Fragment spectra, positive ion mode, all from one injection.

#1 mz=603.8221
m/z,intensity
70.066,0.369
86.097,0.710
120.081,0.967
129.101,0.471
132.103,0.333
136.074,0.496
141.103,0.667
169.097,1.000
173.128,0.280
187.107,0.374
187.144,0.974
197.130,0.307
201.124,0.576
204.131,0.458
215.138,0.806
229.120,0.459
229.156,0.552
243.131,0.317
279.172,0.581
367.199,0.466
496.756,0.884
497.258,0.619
No annotation. tR 183 s.

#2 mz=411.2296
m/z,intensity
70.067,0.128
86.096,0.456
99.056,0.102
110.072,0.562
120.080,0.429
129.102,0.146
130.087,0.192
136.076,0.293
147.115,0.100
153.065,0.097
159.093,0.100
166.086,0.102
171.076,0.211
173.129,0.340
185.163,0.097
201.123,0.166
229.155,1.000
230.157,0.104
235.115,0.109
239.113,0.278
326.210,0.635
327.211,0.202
By mass alone: 171.076 C7H11N2O3+, 136.076 C8H10NO+, 130.087 C6H12NO2+, 99.056 C4H7N2O+, 86.096 C5H12N+. tR 186 s.

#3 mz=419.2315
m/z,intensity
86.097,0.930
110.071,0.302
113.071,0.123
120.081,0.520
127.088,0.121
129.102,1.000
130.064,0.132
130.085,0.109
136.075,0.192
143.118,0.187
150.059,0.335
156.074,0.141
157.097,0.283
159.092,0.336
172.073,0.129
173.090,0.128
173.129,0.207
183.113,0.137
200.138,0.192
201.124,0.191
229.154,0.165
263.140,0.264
C18H35N4O5S+; most likely C18H34N4O5S as [M+H]+. No structure assigned. (p = 0.89). tR 187 s.
Peak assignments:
  86.097 = C5H12N+
  110.071 = C5H8N3+
  113.071 = C5H9N2O+
  129.102 = C6H13N2O+
  130.085 = C6H12NO2+
  136.075 = C8H10NO+
  143.118 = C7H15N2O+
  150.059 = C5H12NO2S+
  157.097 = C7H13N2O2+
  159.092 = C10H11N2+
  173.129 = C8H17N2O2+
  183.113 = C9H15N2O2+
  201.124 = C9H17N2O3+
  229.154 = C11H21N2O3+ (C7H14N2O2S lost)

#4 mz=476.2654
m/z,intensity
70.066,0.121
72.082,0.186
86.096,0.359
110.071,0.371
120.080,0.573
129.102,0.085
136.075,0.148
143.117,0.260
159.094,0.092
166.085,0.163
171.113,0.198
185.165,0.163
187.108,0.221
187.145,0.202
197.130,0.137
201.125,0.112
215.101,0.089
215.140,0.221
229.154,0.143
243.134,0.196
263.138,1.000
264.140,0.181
By mass alone: 171.113 C8H15N2O2+, 110.071 C5H8N3+, 86.096 C5H12N+. tR 198 s.

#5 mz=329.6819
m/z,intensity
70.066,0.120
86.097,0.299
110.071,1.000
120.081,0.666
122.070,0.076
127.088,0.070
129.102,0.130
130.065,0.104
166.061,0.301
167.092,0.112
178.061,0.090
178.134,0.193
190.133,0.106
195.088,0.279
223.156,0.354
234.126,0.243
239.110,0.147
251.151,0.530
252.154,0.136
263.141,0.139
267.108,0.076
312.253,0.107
By mass alone: 110.071 C5H8N3+, 86.097 C5H12N+, 70.066 C4H8N+. tR 202 s.

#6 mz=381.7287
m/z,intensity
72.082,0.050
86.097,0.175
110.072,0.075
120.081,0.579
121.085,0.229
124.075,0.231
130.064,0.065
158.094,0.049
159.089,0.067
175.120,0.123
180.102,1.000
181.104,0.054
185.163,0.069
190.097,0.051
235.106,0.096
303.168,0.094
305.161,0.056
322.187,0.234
By mass alone: 130.064 C9H8N+. tR 209 s.

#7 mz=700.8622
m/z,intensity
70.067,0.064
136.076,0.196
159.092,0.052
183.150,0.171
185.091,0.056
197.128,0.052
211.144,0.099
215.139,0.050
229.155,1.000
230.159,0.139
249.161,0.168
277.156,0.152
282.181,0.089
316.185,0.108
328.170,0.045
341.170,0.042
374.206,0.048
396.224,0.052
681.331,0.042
By mass alone: 159.092 C10H11N2+, 136.076 C8H10NO+. tR 211 s.

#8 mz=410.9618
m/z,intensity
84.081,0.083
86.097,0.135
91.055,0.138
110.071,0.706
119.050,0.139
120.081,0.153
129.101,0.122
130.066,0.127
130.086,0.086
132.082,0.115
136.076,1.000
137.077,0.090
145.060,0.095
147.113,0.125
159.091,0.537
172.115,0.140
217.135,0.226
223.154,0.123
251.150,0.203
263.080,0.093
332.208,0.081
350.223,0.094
By mass alone: 147.113 C6H15N2O2+, 136.076 C8H10NO+, 130.066 C9H8N+, 86.097 C5H12N+, 84.081 C5H10N+. tR 214 s.

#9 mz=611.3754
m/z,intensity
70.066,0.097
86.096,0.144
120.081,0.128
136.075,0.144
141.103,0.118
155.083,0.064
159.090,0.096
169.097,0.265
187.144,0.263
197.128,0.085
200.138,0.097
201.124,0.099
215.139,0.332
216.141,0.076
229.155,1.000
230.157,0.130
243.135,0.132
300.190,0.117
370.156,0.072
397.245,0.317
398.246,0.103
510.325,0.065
By mass alone: 169.097 C8H13N2O2+, 86.096 C5H12N+, 70.066 C4H8N+. tR 215 s.

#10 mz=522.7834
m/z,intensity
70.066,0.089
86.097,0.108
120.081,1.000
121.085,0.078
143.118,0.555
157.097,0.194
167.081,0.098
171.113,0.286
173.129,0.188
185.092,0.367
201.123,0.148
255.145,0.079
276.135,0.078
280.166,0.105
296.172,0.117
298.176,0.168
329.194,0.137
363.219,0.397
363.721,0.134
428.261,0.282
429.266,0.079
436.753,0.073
By mass alone: 173.129 C8H17N2O2+, 171.113 C8H15N2O2+, 157.097 C7H13N2O2+, 143.118 C7H15N2O+. tR 217 s.

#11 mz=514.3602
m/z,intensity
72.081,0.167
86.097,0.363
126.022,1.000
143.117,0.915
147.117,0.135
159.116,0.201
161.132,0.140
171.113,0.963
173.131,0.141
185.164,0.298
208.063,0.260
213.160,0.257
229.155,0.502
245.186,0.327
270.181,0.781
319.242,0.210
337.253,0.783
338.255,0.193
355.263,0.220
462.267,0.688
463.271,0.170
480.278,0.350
C25H48N5O6+; most likely C25H47N5O6 as [M+H]+. No structure assigned. This scan alone may not settle the call. (p = 0.92). tR 241 s.
Peak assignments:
  72.081 = C4H10N+
  143.117 = C7H15N2O+
  147.117 = C11H15+
  159.116 = C12H15+
  161.132 = C12H17+
  171.113 = C8H15N2O2+
  173.131 = C13H17+
  185.164 = C10H21N2O+
  208.063 = C13H8N2O+•
  213.160 = C11H21N2O2+
  229.155 = C11H21N2O3+
  245.186 = C12H25N2O3+
  270.181 = C13H24N3O3+

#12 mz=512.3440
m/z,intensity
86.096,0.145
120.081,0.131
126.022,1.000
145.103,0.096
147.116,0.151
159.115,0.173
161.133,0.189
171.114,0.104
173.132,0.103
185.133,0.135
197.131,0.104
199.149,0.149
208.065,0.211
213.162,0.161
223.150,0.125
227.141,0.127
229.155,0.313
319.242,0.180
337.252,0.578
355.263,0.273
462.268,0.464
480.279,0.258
Ion formula probably C25H46N5O6+. This spectrum alone may not be enough to confirm it. tR 243 s.

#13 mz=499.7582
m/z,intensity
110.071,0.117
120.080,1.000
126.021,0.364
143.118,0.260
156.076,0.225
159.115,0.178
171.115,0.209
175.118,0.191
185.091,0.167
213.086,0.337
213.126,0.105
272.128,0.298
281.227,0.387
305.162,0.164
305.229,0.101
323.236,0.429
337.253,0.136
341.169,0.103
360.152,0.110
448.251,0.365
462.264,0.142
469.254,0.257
By mass alone: 156.076 C6H10N3O2+, 110.071 C5H8N3+. tR 244 s.

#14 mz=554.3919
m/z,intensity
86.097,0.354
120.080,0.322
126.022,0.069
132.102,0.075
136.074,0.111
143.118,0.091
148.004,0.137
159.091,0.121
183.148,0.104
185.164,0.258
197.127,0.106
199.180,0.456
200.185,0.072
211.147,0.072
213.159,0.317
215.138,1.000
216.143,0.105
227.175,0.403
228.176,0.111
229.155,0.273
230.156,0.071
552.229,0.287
C28H52N5O6+; most likely C28H51N5O6 as [M+H]+. No structure assigned. Likely class: Polypeptides. (p = 0.89). tR 246 s.
Peak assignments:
  86.097 = C5H12N+
  132.102 = C6H14NO2+
  136.074 = C6H8N4+•
  143.118 = C7H15N2O+
  159.091 = C10H11N2+
  183.148 = C10H19N2O+
  197.127 = C8H15N5O+•
  199.180 = C11H23N2O+
  215.138 = C10H19N2O3+
  227.175 = C12H23N2O2+
  229.155 = C11H21N2O3+

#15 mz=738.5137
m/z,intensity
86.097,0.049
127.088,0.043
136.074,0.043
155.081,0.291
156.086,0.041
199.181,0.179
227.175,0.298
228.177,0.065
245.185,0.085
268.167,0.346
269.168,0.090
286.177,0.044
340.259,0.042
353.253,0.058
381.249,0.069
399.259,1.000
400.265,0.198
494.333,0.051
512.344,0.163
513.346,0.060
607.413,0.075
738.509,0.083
C37H68N7O8+; most likely C37H67N7O8 as [M+H]+. No structure assigned. Likely class: Carboxylic acids and derivatives. (p = 0.86). tR 270 s.
Peak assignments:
  86.097 = C5H12N+
  155.081 = C7H11N2O2+
  199.181 = C11H23N2O+
  227.175 = C12H23N2O2+
  245.185 = C12H25N2O3+
  340.259 = C18H34N3O3+
  399.259 = C19H35N4O5+
  494.333 = C25H44N5O5+
  512.344 = C25H46N5O6+
  738.509 = C37H68N7O8+ precursor

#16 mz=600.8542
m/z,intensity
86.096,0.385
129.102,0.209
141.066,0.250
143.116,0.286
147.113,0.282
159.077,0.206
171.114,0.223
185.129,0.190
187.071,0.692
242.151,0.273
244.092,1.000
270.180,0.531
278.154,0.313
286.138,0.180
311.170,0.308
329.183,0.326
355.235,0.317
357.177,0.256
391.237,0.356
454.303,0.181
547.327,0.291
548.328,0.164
By mass alone: 159.077 C6H11N2O3+, 147.113 C6H15N2O2+, 141.066 C6H9N2O2+, 129.102 C6H13N2O+, 86.096 C5H12N+. tR 272 s.

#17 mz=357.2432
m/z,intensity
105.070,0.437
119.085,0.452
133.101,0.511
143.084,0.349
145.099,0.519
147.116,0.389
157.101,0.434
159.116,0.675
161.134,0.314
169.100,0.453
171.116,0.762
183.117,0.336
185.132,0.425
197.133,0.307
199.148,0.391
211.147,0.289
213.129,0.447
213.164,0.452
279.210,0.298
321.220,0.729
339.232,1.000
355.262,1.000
Composition C23H33O3+; not identified further. Likely class: Steroids and steroid derivatives. (p = 0.99). tR 273 s.
Candidates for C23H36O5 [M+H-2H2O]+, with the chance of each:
  CC(CC(=O)O)C1CCC2C3C(O)CC4CC(=O)CCC4(C)C3CC(O)C12C 0.34
  CC(CCC(=O)O)C1CCC2C3C(O)CC4CC(O)CCC4(C)C3CC3OC312 0.12
  CC12CCC(=O)CC1CC(O)C1C2CC(O)C2(C)C(CCCC(=O)O)CCC12 0.06
  20,22-dihydrodigoxigenin, CC12CCC(O)CC1CCC1C2CC(O)C2(C)C(C3COC(=O)C3)CCC12O 0.03
  not listed 0.45
Peak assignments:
  105.070 = C8H9+
  119.085 = C9H11+
  133.101 = C10H13+
  147.116 = C11H15+
  157.101 = C12H13+
  159.116 = C12H15+ (C11H18O3 lost)
  169.100 = C13H13+ (C10H20O3 lost)
  171.116 = C13H15+ (C10H18O3 lost)
  183.117 = C14H15+ (C9H18O3 lost)
  185.132 = C14H17+ (C9H16O3 lost)
  197.133 = C15H17+ (C8H16O3 lost)
  199.148 = C15H19+ (C8H14O3 lost)
  211.147 = C16H19+ (C7H14O3 lost)
  213.164 = C16H21+ (C7H12O3 lost)
  279.210 = C21H27+ (C2H6O3 lost)
  321.220 = C23H29O+ (2 H2O lost)
  339.232 = C23H31O2+ (H2O lost)

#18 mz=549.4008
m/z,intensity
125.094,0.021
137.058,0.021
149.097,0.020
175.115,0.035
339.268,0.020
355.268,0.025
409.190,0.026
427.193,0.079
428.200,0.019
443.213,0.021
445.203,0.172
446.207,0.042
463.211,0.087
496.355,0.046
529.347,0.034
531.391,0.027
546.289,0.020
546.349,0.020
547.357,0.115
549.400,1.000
Mass differences fit H2O to 531.391. By mass alone: 149.097 C10H13O+. tR 292 s.

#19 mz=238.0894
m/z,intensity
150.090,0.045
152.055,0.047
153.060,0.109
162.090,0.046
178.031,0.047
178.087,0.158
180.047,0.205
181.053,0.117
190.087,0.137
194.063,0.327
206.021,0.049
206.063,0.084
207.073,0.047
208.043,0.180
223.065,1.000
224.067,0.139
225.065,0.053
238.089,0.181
Tentative formulas, best first: C12H16NO2S+ (score 0.81, explains 63%). If right, neutral C12H15NO2S, [M+H]+. If C12H16NO2S+: main product ions: 208.043 C10H10NO2S+, 206.063 C11H12NOS+, 194.063 C10H12NOS+, 190.087 C11H12NO2+, 180.047 C9H10NOS+, 178.087 C10H12NO2+. Mass differences fit CH4S to 190.087. tR 347 s.

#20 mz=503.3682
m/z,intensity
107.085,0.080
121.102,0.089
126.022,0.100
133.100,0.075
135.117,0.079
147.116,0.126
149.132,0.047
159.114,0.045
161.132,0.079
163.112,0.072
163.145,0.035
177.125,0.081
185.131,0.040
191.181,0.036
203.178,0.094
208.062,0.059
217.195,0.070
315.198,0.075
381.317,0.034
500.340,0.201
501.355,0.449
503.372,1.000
By mass alone: 163.112 C11H15O+, 161.132 C12H17+, 149.132 C11H17+, 135.117 C10H15+, 133.100 C10H13+, 107.085 C8H11+. tR 352 s.

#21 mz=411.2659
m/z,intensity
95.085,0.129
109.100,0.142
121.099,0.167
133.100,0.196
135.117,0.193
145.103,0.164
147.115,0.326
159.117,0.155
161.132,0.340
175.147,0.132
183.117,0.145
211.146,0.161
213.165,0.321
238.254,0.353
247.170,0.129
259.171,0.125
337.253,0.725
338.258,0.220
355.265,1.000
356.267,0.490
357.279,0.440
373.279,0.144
By mass alone: 161.132 C12H17+, 159.117 C12H15+, 135.117 C10H15+. tR 364 s.

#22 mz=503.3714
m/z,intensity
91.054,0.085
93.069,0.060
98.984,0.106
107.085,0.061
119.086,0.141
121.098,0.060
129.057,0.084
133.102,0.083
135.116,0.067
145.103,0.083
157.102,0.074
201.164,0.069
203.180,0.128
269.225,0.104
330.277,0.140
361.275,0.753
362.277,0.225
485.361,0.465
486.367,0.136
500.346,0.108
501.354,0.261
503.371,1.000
Tentative formulas, best first: C29H52NaO5+ (score 0.20, explains 81%). Mass differences fit H2O to 485.361. By mass alone: 135.116 C10H15+, 119.086 C9H11+, 107.085 C8H11+, 91.054 C7H7+. tR 377 s.

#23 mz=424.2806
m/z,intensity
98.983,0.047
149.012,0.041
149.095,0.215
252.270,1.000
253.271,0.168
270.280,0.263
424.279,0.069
C20H43NO6P+; most likely C20H42NO6P as [M+H]+. No structure assigned. Likely class: Glycerophospholipids. (p = 0.86). tR 380 s.
Peak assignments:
  98.983 = H4O4P+
  149.095 = C10H13O+
  252.270 = C17H34N+ (C3H9O6P lost)
  270.280 = C17H36NO+ (C3H7O5P lost)
  424.279 = C20H43NO6P+ precursor

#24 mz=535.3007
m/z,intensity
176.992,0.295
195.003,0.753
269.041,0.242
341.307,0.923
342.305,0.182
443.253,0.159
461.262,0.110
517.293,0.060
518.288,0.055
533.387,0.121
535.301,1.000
Composition C24H49NaO9P+; not identified further. Likely class: Glycerophospholipids. (p = 0.98). tR 439 s.
Peak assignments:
  176.992 = C3H7NaO5P+
  195.003 = C3H9NaO6P+
  461.262 = C21H43NaO7P+ (C3H6O2 lost)
  535.301 = C24H49NaO9P+ precursor

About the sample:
Species: Mus musculus
Acquired on: impact
Method: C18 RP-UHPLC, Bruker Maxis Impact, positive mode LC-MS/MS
